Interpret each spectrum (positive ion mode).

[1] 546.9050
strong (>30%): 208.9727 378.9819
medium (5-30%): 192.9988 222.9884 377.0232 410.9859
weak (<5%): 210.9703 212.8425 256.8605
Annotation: Likely inorganic or metal-containing ion. Confidence 0.80. It comes off at 1.8 min.

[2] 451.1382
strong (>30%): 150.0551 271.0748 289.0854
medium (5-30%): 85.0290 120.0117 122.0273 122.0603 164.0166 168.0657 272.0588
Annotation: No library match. No confident formula. Neutral losses: C6H10O5 to 289.0854, C6H12O6 to 271.0748. By mass alone: 168.0657 C8H10NO3+, 150.0551 C8H8NO2+, 122.0603 C7H8NO+, 85.0290 C4H5O2+. It comes off at 1.9 min.

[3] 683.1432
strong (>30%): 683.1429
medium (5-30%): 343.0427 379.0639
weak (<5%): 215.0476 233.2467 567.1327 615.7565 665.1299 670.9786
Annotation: Ion formula C24H36KO20+; adduct and structure open. Another ion of the same compound would help confirm this. It comes off at 1.9 min.

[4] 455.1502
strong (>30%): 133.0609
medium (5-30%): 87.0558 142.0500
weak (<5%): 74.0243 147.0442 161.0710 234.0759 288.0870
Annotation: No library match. Ranked ion formulas (unconfirmed): C16H27N2O13+ (score 0.49, explains 88%). By mass alone: 142.0500 C6H8NO3+, 87.0558 C3H7N2O+. It comes off at 1.9 min.

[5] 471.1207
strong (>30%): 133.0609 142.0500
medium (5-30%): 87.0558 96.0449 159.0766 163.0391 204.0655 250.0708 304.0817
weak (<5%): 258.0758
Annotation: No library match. Ranked ion formulas (unconfirmed): C14H23N4O14+ (score 0.49, explains 90%). By mass alone: 159.0766 C6H11N2O3+, 142.0500 C6H8NO3+, 96.0449 C5H6NO+, 87.0558 C3H7N2O+. It comes off at 1.9 min.

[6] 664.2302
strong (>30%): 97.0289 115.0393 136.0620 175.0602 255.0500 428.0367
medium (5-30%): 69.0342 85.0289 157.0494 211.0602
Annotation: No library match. No confident formula. By mass alone: 136.0620 C5H6N5+, 115.0393 C5H7O3+, 97.0289 C5H5O2+, 85.0289 C4H5O2+, 69.0342 C4H5O+. Possible markers: 136.0620 (protonated adenine). It comes off at 1.9 min.

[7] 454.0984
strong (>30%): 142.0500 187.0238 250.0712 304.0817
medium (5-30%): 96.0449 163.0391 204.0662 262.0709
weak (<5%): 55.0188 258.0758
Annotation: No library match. No confident formula. By mass alone: 142.0500 C6H8NO3+, 96.0449 C5H6NO+. It comes off at 2.0 min.

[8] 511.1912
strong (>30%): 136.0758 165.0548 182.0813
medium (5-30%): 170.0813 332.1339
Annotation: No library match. No confident formula. By mass alone: 170.0813 C8H12NO3+, 136.0758 C8H10NO+. Possible markers: 136.0758 (tyrosine immonium). It comes off at 2.3 min.

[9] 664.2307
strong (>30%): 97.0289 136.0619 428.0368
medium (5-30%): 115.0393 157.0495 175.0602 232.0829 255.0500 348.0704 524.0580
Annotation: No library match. No confident formula. By mass alone: 136.0619 C5H6N5+, 115.0393 C5H7O3+, 97.0289 C5H5O2+. Possible markers: 136.0619 (protonated adenine). It comes off at 2.3 min.

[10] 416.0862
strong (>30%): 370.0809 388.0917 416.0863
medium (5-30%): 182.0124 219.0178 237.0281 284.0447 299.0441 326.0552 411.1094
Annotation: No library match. Ranked ion formulas (unconfirmed): C13H22NO12S+ (score 0.15, explains 87%). Neutral losses: CO to 388.0917, CH2O2 to 370.0809. It comes off at 2.3 min.

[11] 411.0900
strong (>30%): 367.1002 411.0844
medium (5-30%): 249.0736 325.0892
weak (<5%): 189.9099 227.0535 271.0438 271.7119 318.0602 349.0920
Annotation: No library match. Ranked ion formulas (unconfirmed): C16H20NaO11+ (score 0.63, explains 63%). Top candidate: [M+Na]+ of C16H20O11. It comes off at 2.8 min.

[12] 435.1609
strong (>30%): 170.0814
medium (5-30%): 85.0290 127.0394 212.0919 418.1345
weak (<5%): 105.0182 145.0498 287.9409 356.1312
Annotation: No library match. No confident formula. By mass alone: 170.0814 C8H12NO3+, 127.0394 C6H7O3+, 85.0290 C4H5O2+. It comes off at 2.9 min.

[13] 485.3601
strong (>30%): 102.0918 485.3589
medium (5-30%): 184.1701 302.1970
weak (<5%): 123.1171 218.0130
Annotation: [M+H]+ of C26H48N2O6, probably CC1(C)CC(OC(=O)CCC(=O)OC2CC(C)(C)N(CCO)C(C)(C)C2)CC(C)(C)N1CCO. Likely class: Piperidines. Confidence 0.71. It comes off at 3.0 min.
Structure candidates for C26H48N2O6 [M+H]+, most likely first: CC1(C)CC(OC(=O)CCC(=O)OC2CC(C)(C)N(CCO)C(C)(C)C2)CC(C)(C)N1CCO: 0.71 | CCON1C(C)(C)CC(OC(=O)CCC(=O)OC2CC(C)(C)N(OCC)C(C)(C)C2)CC1(C)C: 0.04 | something else: 0.25

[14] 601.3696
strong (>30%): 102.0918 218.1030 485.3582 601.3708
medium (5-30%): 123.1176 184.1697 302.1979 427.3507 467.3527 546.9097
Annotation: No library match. No confident formula. By mass alone: 123.1176 C9H15+, 102.0918 C5H12NO+. It comes off at 3.1 min.

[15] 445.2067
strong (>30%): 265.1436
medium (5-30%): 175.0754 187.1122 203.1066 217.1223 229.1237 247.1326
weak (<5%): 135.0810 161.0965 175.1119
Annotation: [M+H]+ of C21H32O10; a weak lead is dihydrophaseic acid 4-O-glucoside, CC(C=CC1(O)C2(C)COC1(C)CC(OC1OC(CO)C(O)C(O)C1O)C2)=CC(=O)O or something close to it. Likely class: Prenol lipids. Confidence 0.68. It comes off at 3.3 min.
Structure candidates for C21H32O10 [M+H]+, most likely first: dihydrophaseic acid 4-O-glucoside, CC(C=CC1(O)C2(C)COC1(C)CC(OC1OC(CO)C(O)C(O)C1O)C2)=CC(=O)O: 0.68 | CC1C2(OC3OC(CO)C(O)C(O)C3O)CC34CC(=O)OC3(CC(O)C4C)C1(C)CO2: 0.09 | something else: 0.23

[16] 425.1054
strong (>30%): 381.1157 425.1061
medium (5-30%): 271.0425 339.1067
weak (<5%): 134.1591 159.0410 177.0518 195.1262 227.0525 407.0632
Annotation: Ion C17H22NaO11+, likely [M+Na]+ of C17H22O11; structure open. It comes off at 3.5 min.

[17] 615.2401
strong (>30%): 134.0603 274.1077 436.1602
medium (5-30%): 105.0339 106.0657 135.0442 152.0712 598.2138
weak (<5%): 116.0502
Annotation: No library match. Ranked ion formulas (unconfirmed): C27H39N2O14+ (score 0.89, explains 88%). Top candidate: [M+NH4]+ of C27H35NO14. By mass alone: 152.0712 C8H10NO2+, 134.0603 C8H8NO+, 106.0657 C7H8N+. It comes off at 4.0 min.

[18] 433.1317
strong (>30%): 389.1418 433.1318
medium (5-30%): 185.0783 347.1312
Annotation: Ion C16H26NaO12+, likely [M+Na]+ of C16H26O12; structure open. It comes off at 4.0 min.

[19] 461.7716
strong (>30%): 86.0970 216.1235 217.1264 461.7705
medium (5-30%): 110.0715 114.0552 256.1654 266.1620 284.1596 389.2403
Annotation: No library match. No confident formula. By mass alone: 114.0552 C5H8NO2+, 110.0715 C5H8N3+, 86.0970 C5H12N+. Possible markers: 110.0715 (histidine immonium), 86.0970 (leucine or isoleucine immonium). It comes off at 4.1 min.

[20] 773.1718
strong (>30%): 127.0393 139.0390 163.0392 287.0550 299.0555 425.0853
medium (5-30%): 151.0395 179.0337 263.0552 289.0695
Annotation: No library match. No confident formula. By mass alone: 139.0390 C7H7O3+, 127.0393 C6H7O3+. It comes off at 4.2 min.

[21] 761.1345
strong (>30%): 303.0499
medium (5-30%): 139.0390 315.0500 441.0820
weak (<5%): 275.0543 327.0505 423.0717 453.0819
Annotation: Ion formula C37H29O18+; adduct and structure open. It comes off at 4.3 min.

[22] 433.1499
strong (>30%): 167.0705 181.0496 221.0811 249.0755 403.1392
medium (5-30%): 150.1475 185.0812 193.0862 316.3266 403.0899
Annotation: Ion C22H25O9+, likely [M+H]+ of C22H24O9; structure open. Confidence 0.83. It comes off at 4.4 min.
Structure candidates for C22H24O9 [M+H]+, most likely first: C=C(C(=O)c1cc(OC)c(O)c(OC)c1)C(CO)C(=O)c1cc(OC)c(O)c(OC)c1: 0.18 | COc1cc(C2OC(=O)C3C(c4cc(OC)c(O)c(OC)c4)OCC23)cc(OC)c1O (in silico): 0.09 | something else: 0.73

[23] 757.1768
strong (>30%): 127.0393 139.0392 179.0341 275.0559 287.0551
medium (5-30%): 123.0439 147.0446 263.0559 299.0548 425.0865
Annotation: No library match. No confident formula. By mass alone: 139.0392 C7H7O3+, 127.0393 C6H7O3+. It comes off at 4.5 min.

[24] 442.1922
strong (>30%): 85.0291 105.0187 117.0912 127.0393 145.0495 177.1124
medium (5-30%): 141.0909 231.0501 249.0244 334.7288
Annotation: Tentative composition C17H32NO12+. Confidence 0.89. It comes off at 4.5 min.

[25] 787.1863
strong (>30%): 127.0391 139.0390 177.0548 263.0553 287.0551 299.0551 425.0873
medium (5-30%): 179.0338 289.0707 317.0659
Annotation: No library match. No confident formula. By mass alone: 139.0390 C7H7O3+, 127.0391 C6H7O3+. It comes off at 4.6 min.

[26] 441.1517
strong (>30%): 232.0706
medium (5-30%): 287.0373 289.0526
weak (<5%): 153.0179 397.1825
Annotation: Tentative composition C22H26NaO8+. Confidence 0.61. It comes off at 4.6 min.

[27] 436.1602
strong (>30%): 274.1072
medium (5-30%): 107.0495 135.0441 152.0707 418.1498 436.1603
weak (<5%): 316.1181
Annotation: Ion C21H26NO9+, likely [M+H]+ of C21H25NO9; structure open. It comes off at 4.6 min.

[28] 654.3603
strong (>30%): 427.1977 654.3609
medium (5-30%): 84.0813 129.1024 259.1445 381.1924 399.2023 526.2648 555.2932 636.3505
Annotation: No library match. No confident formula. By mass alone: 129.1024 C6H13N2O+, 84.0813 C5H10N+. Possible markers: 84.0813 (lysine or pipecolate immonium). It comes off at 4.6 min.

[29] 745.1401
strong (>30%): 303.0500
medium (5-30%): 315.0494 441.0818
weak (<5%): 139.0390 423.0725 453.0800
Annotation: Ion formula C37H29O17+; adduct and structure open. It comes off at 4.7 min.

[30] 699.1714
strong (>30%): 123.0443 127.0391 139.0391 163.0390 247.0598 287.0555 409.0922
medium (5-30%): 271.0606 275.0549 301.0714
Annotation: [M+H]+ of C37H30O14; a weak lead is O=C(OC1Cc2c(O)cc(O)c(C3c4c(O)cc(O)cc4OC(c4ccc(O)c(O)c4)C3O)c2OC1c1ccc(O)c(O)c1)c1ccc(O)cc1 or something close to it. Likely class: Flavonoids. Confidence 0.50. It comes off at 4.7 min.

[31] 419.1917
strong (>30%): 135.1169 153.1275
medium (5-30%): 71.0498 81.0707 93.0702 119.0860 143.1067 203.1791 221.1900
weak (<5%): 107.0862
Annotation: Tentative composition C19H31O10+. Confidence 0.75. It comes off at 5.1 min.

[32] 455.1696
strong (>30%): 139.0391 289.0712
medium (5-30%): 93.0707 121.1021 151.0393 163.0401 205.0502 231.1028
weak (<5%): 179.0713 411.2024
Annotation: Tentative composition C25H27O8+. Confidence 0.76. It comes off at 5.4 min.

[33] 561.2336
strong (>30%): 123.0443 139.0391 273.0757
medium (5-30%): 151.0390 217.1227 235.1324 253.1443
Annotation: Tentative composition C29H37O11+. Confidence 0.73. It comes off at 5.4 min.

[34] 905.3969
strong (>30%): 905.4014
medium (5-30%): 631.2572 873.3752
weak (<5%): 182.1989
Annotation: Tentative composition C49H54N8NaO8+. Confidence 0.52. It comes off at 5.5 min.
Structure candidates for C49H54N8O8 [M+Na]+, most likely first: Velpatasvir, COCC1CC(c2ncc(-c3ccc4c(c3)COc3cc5c(ccc6nc(C7CCC(C)N7C(=O)C(NC(=O)OC)C(C)C)[nH]c65)cc3-4)[nH]2)N(C(=O)C(NC(=O)OC)c2ccccc2)C1: 0.11 | something else: 0.89

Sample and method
Sample origin: Cercis canadensis
Mass spectrometer: Orbitrap Fusion
Setting: botanical garden, adult live plants
Project: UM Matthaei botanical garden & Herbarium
Keywords: Plant peptides
MassIVE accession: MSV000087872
